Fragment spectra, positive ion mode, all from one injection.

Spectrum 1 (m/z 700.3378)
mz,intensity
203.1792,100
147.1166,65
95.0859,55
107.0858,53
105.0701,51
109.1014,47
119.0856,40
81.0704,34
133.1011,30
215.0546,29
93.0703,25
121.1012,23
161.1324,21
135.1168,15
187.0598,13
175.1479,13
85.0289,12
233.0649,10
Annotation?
Formula candidates: C30H54NO17+ (score 0.81, explains 97%). Under C30H54NO17+: peaks explained: 233.0649 C9H13O7+, 215.0546 C9H11O6+, 203.1792 C15H23+, 187.0598 C8H11O5+, 175.1479 C13H19+, 161.1324 C12H17+, 147.1166 C11H15+, 135.1168 C10H15+, 133.1011 C10H13+, 121.1012 C9H13+, 119.0856 C9H11+, 109.1014 C8H13+, 107.0858 C8H11+, 105.0701 C8H9+, 95.0859 C7H11+, 93.0703 C7H9+, 85.0289 C4H5O2+, 81.0704 C6H9+. Retention 216 s.

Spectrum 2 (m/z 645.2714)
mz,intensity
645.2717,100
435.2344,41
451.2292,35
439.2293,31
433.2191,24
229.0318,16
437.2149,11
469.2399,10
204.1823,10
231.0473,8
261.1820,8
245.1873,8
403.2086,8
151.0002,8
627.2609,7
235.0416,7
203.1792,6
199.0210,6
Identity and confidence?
Tentative composition C28H46NaO15+. A better scan would help confirm this. Retention 226 s.
Peak formulas, by exact mass: 151.0002 C5H4NaO4+; 199.0210 C6H8NaO6+; 203.1792 C15H23+; 229.0318 C7H10NaO7+; 231.0473 C7H12NaO7+; 245.1873 C15H26NaO+; 261.1820 C15H26NaO2+; 403.2086 C21H32NaO6+; 433.2191 C22H34NaO7+; 437.2149 C21H34NaO8+; 469.2399 C22H38NaO9+ (C6H8O6 lost); 645.2717 C28H46NaO15+ (precursor)

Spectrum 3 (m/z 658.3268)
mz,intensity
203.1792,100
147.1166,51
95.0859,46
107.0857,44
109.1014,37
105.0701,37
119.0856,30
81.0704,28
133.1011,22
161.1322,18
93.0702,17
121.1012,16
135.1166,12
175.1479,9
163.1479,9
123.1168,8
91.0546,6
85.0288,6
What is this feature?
Tentative composition C28H52NO16+. Retention 218 s.
Peak formulas, by exact mass: 81.0704 C6H9+; 85.0288 C4H5O2+; 91.0546 C7H7+; 93.0702 C7H9+; 95.0859 C7H11+; 105.0701 C8H9+; 107.0857 C8H11+; 109.1014 C8H13+; 119.0856 C9H11+; 121.1012 C9H13+; 123.1168 C9H15+; 133.1011 C10H13+; 135.1166 C10H15+; 147.1166 C11H15+; 161.1322 C12H17+; 163.1479 C12H19+; 175.1479 C13H19+; 203.1792 C15H23+

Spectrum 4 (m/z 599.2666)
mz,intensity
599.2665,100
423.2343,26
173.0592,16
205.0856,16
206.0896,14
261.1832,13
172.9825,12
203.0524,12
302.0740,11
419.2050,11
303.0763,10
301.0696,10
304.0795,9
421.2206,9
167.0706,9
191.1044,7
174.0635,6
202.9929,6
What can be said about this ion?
Tentative composition C27H44NaO13+. Retention 210 s.
Peak formulas, by exact mass: 167.0706 C9H11O3+; 173.0592 C11H9O2+; 191.1044 C10H16NaO2+; 203.0524 C6H12NaO6+; 205.0856 C12H13O3+; 261.1832 C15H26NaO2+; 304.0795 C12H16O9+•; 419.2050 C21H32NaO7+ (C6H12O6 lost); 421.2206 C21H34NaO7+ (C6H10O6 lost); 599.2665 C27H44NaO13+ (precursor)

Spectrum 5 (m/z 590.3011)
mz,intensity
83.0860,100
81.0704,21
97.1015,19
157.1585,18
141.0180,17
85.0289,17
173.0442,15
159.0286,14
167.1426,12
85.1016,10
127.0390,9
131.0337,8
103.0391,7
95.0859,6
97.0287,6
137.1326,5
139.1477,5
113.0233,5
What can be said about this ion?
Formula candidates: C24H48NO15+ (score 0.78, explains 92%). Top candidate: [M+NH4]+ of C24H44O15. Under C24H48NO15+: assigned ions: 173.0442 C7H9O5+, 167.1426 C11H19O+, 159.0286 C6H7O5+, 157.1585 C10H21O+, 141.0180 C6H5O4+, 139.1477 C10H19+, 137.1326 C10H17+, 131.0337 C5H7O4+, 127.0390 C6H7O3+, 113.0233 C5H5O3+, 103.0391 C4H7O3+, 97.1015 C7H13+, 97.0287 C5H5O2+, 95.0859 C7H11+, 85.1016 C6H13+, 85.0289 C4H5O2+, 83.0860 C6H11+, 81.0704 C6H9+. Retention 210 s.

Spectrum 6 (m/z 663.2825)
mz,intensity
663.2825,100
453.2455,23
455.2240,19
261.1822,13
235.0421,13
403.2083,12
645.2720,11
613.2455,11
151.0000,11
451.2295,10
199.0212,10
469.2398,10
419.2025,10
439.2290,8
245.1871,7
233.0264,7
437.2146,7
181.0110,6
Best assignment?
Tentative composition C28H48NaO16+. Another ion of the same compound would help confirm this. Retention 223 s.
Peak formulas, by exact mass: 151.0000 C5H4NaO4+; 181.0110 C6H6NaO5+; 199.0212 C6H8NaO6+; 233.0264 C6H10NaO8+; 235.0421 C6H12NaO8+; 245.1871 C15H26NaO+; 261.1822 C15H26NaO2+; 403.2083 C21H32NaO6+; 437.2146 C21H34NaO8+; 451.2295 C22H36NaO8+; 453.2455 C22H38NaO8+; 645.2720 C28H46NaO15+ (H2O lost); 663.2825 C28H48NaO16+ (precursor)

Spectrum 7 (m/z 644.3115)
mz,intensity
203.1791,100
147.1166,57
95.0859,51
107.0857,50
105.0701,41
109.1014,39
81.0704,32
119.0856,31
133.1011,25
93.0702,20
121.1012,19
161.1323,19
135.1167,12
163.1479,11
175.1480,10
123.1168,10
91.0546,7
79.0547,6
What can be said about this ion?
Tentative composition C27H50NO16+. Another ion of the same compound would help confirm this. Retention 216 s.
Peak formulas, by exact mass: 79.0547 C6H7+; 81.0704 C6H9+; 91.0546 C7H7+; 93.0702 C7H9+; 95.0859 C7H11+; 105.0701 C8H9+; 107.0857 C8H11+; 109.1014 C8H13+; 119.0856 C9H11+; 121.1012 C9H13+; 123.1168 C9H15+; 133.1011 C10H13+; 135.1167 C10H15+; 147.1166 C11H15+; 161.1323 C12H17+; 163.1479 C12H19+; 175.1480 C13H19+; 203.1791 C15H23+

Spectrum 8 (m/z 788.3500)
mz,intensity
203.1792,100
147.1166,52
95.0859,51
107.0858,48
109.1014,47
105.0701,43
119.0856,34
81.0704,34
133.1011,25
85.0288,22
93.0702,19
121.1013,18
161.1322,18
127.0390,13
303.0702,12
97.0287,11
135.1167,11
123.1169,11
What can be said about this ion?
Fragments with one fitting formula: 161.1322 C12H17+, 147.1166 C11H15+, 135.1167 C10H15+, 133.1011 C10H13+, 127.0390 C6H7O3+, 123.1169 C9H15+, 121.1013 C9H13+, 119.0856 C9H11+, 109.1014 C8H13+, 107.0858 C8H11+, 105.0701 C8H9+, 97.0287 C5H5O2+, 95.0859 C7H11+, 93.0702 C7H9+, 85.0288 C4H5O2+, 81.0704 C6H9+. Retention 219 s.

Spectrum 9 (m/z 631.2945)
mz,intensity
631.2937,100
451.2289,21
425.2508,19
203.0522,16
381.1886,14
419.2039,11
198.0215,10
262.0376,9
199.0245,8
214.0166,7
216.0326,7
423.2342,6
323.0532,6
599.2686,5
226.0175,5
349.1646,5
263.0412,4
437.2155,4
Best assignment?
Mass differences fit CH4O to 599.2686. Retention 212 s.

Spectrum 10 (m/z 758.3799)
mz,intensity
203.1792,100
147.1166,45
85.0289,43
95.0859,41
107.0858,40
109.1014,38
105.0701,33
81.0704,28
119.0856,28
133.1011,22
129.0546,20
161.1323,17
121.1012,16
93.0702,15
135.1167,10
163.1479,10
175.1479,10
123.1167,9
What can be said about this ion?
Tentative composition C33H60NO18+. Another ion of the same compound would help confirm this. Retention 214 s.
Peak formulas, by exact mass: 81.0704 C6H9+; 85.0289 C4H5O2+; 93.0702 C7H9+; 95.0859 C7H11+; 105.0701 C8H9+; 107.0858 C8H11+; 109.1014 C8H13+; 119.0856 C9H11+; 121.1012 C9H13+; 123.1167 C9H15+; 129.0546 C6H9O3+; 133.1011 C10H13+; 135.1167 C10H15+; 147.1166 C11H15+; 161.1323 C12H17+; 163.1479 C12H19+; 175.1479 C13H19+; 203.1792 C15H23+

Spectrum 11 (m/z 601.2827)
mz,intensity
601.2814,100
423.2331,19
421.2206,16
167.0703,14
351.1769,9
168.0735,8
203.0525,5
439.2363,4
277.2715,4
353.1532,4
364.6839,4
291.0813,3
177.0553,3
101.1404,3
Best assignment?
Composition C27H46NaO13+; not identified further. A better scan would help confirm this. Retention 207 s.

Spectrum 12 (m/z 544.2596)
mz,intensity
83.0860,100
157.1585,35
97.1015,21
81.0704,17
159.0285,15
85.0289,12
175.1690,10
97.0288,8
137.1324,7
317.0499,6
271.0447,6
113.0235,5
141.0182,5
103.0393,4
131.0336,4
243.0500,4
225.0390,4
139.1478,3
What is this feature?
Tentative composition C22H42NO14+. Another ion of the same compound would help confirm this. Retention 226 s.
Peak formulas, by exact mass: 81.0704 C6H9+; 83.0860 C6H11+; 85.0289 C4H5O2+; 97.0288 C5H5O2+; 97.1015 C7H13+; 103.0393 C4H7O3+; 113.0235 C5H5O3+; 137.1324 C10H17+; 141.0182 C6H5O4+; 157.1585 C10H21O+; 159.0285 C6H7O5+; 175.1690 C10H23O2+; 271.0447 C11H11O8+

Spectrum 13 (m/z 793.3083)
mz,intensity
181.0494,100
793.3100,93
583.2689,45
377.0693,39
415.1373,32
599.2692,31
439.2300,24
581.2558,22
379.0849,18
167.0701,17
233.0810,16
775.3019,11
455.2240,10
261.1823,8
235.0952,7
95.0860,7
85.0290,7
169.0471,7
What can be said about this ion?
Fragments with one fitting formula: 95.0860 C7H11+, 85.0290 C4H5O2+. Retention 210 s.

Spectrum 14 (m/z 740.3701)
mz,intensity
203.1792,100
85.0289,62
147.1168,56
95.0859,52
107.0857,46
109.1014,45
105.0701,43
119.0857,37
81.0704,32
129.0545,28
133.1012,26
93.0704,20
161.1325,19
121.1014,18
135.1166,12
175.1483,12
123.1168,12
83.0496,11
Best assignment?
Fragments with one fitting formula: 161.1325 C12H17+, 147.1168 C11H15+, 135.1166 C10H15+, 133.1012 C10H13+, 129.0545 C6H9O3+, 123.1168 C9H15+, 121.1014 C9H13+, 119.0857 C9H11+, 109.1014 C8H13+, 107.0857 C8H11+, 105.0701 C8H9+, 95.0859 C7H11+, 93.0704 C7H9+, 85.0289 C4H5O2+, 83.0496 C5H7O+, 81.0704 C6H9+. Formula candidates: C33H58NO17+ (score 0.34, explains 97%). Retention 221 s.

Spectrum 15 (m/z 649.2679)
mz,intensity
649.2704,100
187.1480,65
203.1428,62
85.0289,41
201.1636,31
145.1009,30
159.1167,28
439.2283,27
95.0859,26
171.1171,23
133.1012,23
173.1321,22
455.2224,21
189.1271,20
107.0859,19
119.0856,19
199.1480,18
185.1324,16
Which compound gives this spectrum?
Tentative composition C27H46NaO16+. A better scan would help confirm this. Retention 227 s.
Peak formulas, by exact mass: 85.0289 C4H5O2+; 95.0859 C7H11+; 107.0859 C8H11+; 119.0856 C9H11+; 133.1012 C10H13+; 145.1009 C11H13+; 159.1167 C12H15+; 171.1171 C13H15+; 173.1321 C13H17+; 185.1324 C14H17+; 187.1480 C14H19+; 189.1271 C13H17O+; 199.1480 C15H19+; 201.1636 C15H21+; 203.1428 C14H19O+; 649.2704 C27H46NaO16+ (precursor)

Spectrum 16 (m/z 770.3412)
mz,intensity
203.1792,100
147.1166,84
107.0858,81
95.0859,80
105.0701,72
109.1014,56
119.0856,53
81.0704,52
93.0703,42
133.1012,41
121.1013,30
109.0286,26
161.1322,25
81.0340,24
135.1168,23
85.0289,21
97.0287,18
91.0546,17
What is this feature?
Fragments with one fitting formula: 161.1322 C12H17+, 147.1166 C11H15+, 135.1168 C10H15+, 133.1012 C10H13+, 121.1013 C9H13+, 119.0856 C9H11+, 109.1014 C8H13+, 109.0286 C6H5O2+, 107.0858 C8H11+, 105.0701 C8H9+, 97.0287 C5H5O2+, 95.0859 C7H11+, 93.0703 C7H9+, 91.0546 C7H7+, 85.0289 C4H5O2+, 81.0704 C6H9+, 81.0340 C5H5O+. Retention 215 s.

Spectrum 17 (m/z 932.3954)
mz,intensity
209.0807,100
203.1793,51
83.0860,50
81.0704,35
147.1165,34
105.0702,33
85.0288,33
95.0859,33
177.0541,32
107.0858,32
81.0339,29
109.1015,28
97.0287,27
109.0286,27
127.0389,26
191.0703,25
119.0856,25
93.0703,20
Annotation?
Fragments with one fitting formula: 147.1165 C11H15+, 127.0389 C6H7O3+, 119.0856 C9H11+, 109.1015 C8H13+, 109.0286 C6H5O2+, 107.0858 C8H11+, 105.0702 C8H9+, 97.0287 C5H5O2+, 95.0859 C7H11+, 93.0703 C7H9+, 85.0288 C4H5O2+, 83.0860 C6H11+, 81.0704 C6H9+, 81.0339 C5H5O+. Retention 213 s.

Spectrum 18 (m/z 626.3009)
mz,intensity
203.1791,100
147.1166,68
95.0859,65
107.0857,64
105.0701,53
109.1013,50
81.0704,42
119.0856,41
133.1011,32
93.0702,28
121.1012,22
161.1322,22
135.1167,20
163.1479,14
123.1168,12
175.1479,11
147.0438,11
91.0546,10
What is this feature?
Likely formula C27H44O15 ([M+NH4]+, ion C27H48NO15+). Retention 216 s.
Peak formulas, by exact mass: 81.0704 C6H9+; 91.0546 C7H7+; 93.0702 C7H9+; 95.0859 C7H11+; 105.0701 C8H9+; 107.0857 C8H11+; 109.1013 C8H13+; 119.0856 C9H11+; 121.1012 C9H13+; 123.1168 C9H15+; 133.1011 C10H13+; 135.1167 C10H15+; 147.0438 C9H7O2+; 147.1166 C11H15+; 161.1322 C12H17+; 163.1479 C12H19+; 175.1479 C13H19+; 203.1791 C15H23+

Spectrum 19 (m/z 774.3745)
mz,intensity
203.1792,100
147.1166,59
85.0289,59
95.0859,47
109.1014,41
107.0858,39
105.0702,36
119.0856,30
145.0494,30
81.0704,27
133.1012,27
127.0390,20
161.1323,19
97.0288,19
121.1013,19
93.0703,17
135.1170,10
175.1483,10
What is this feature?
Tentative composition C33H60NO19+. Another ion of the same compound would help confirm this. Retention 211 s.
Peak formulas, by exact mass: 81.0704 C6H9+; 85.0289 C4H5O2+; 93.0703 C7H9+; 95.0859 C7H11+; 97.0288 C5H5O2+; 105.0702 C8H9+; 107.0858 C8H11+; 109.1014 C8H13+; 119.0856 C9H11+; 121.1013 C9H13+; 127.0390 C6H7O3+; 133.1012 C10H13+; 135.1170 C10H15+; 145.0494 C6H9O4+; 147.1166 C11H15+; 161.1323 C12H17+; 175.1483 C13H19+; 203.1792 C15H23+

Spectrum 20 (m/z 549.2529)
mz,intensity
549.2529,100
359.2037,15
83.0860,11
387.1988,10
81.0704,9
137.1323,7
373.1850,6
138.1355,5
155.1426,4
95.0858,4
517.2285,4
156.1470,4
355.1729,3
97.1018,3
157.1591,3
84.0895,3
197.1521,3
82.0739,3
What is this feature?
Likely formula C25H40O13 ([M+H]+, ion C25H41O13+). Class: Fatty Acyls. A better scan would help confirm this. Retention 208 s.
Peak formulas, by exact mass: 81.0704 C6H9+; 83.0860 C6H11+; 95.0858 C7H11+; 97.1018 C7H13+; 137.1323 C10H17+; 155.1426 C10H19O+; 157.1591 C10H21O+; 373.1850 C18H29O8+ (C7H12O5 lost); 517.2285 C24H37O12+ (CH4O lost); 549.2529 C25H41O13+ (precursor)

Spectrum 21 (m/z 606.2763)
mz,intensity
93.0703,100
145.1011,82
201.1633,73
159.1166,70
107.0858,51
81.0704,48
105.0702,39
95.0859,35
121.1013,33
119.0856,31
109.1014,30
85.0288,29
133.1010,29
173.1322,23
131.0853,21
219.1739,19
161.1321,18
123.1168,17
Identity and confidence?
Fragments with one fitting formula: 173.1322 C13H17+, 159.1166 C12H15+, 145.1011 C11H13+, 133.1010 C10H13+, 131.0853 C10H11+, 123.1168 C9H15+, 121.1013 C9H13+, 119.0856 C9H11+, 109.1014 C8H13+, 107.0858 C8H11+, 105.0702 C8H9+, 95.0859 C7H11+, 93.0703 C7H9+, 85.0288 C4H5O2+, 81.0704 C6H9+. Retention 209 s.

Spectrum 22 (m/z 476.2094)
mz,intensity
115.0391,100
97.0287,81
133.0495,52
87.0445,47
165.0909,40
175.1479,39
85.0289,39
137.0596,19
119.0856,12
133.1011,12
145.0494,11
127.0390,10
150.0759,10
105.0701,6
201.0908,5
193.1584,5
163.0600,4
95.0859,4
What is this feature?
Formula candidates: C25H34NO6S+ (score 0.81, explains 100%). Top candidate: [M+H]+ of C25H33NO6S. Under C25H34NO6S+: peaks explained: 201.0908 C13H13O2+, 193.1584 C13H21O+, 175.1479 C13H19+, 165.0909 C10H13O2+, 163.0600 C6H11O5+, 150.0759 C5H12NO4+, 145.0494 C6H9O4+, 137.0596 C8H9O2+, 133.1011 C10H13+, 133.0495 C5H9O4+, 127.0390 C6H7O3+, 119.0856 C9H11+, 115.0391 C5H7O3+, 105.0701 C8H9+, 97.0287 C5H5O2+, 95.0859 C7H11+, 87.0445 C4H7O2+, 85.0289 C4H5O2+. Retention 213 s.

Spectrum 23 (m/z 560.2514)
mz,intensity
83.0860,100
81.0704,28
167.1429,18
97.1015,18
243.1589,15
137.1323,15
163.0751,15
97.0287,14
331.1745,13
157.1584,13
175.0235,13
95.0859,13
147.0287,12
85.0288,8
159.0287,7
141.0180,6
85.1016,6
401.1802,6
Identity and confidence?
Fragments with one fitting formula: 167.1429 C11H19O+, 159.0287 C6H7O5+, 157.1584 C10H21O+, 137.1323 C10H17+, 97.1015 C7H13+, 97.0287 C5H5O2+, 95.0859 C7H11+, 85.1016 C6H13+, 85.0288 C4H5O2+, 83.0860 C6H11+, 81.0704 C6H9+. Formula candidates: C26H42NO10S+ (score 0.32, explains 94%). Retention 212 s.

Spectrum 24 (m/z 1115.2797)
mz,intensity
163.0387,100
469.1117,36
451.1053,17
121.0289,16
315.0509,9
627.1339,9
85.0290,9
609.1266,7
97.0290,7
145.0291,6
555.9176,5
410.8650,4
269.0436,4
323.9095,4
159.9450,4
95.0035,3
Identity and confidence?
Fragments with one fitting formula: 97.0290 C5H5O2+, 85.0290 C4H5O2+. Retention 208 s.

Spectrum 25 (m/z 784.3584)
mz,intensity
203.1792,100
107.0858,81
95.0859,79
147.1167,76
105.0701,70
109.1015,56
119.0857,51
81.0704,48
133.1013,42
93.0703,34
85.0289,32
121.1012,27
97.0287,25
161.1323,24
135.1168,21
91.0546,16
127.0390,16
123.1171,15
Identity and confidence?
Fragments with one fitting formula: 161.1323 C12H17+, 147.1167 C11H15+, 135.1168 C10H15+, 133.1013 C10H13+, 127.0390 C6H7O3+, 123.1171 C9H15+, 121.1012 C9H13+, 119.0857 C9H11+, 109.1015 C8H13+, 107.0858 C8H11+, 105.0701 C8H9+, 97.0287 C5H5O2+, 95.0859 C7H11+, 93.0703 C7H9+, 91.0546 C7H7+, 85.0289 C4H5O2+, 81.0704 C6H9+. Retention 225 s.

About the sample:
Organism: Stachytarpheta cayennensis
Instrument: Q Exactive
This injection: method: C18 reverse phase, positive mode, Q Exactive; material: plant; latitude and longitude as deposited: 21.59 N, 157.96 W; extract: methanol-water (4:1)
Title: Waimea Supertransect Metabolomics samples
